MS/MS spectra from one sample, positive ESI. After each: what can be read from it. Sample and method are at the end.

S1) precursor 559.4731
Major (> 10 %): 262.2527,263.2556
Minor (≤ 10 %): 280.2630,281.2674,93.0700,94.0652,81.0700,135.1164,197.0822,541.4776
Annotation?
Fragments with one fitting formula: 135.1164 C10H15+, 94.0652 C6H8N+, 93.0700 C7H9+, 81.0700 C6H9+. Retention 5.9 min.

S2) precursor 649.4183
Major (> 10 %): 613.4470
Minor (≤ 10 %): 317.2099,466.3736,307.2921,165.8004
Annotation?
Best ion formula, uncertain: C35H60NaO9+. What was isolated is the M+2 isotope of that ion. Retention 5.9 min.

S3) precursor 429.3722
Major (> 10 %): 429.3720 [precursor],411.3620 [C29H47O+]
Minor (≤ 10 %): 95.0854 [C7H11+],81.0699 [C6H9+],175.1116 [C12H15O+],109.1012 [C8H13+],163.1120 [C11H15O+],159.1168 [C12H15+],157.1014 [C12H13+],121.1013 [C9H13+]
Which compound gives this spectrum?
Ion formula C29H49O2+; adduct and structure open. Class: Prenol lipids. A better scan would help confirm this. (p = 0.92). Retention 6.3 min.

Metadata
Organism: Zea mays, Bacillus subtilis
Mass spectrometer: Q-Exactive
Preparation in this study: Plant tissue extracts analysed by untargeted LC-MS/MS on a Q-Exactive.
Time: time point T1
Material: seed
Project: Corn Time Laps II
Repository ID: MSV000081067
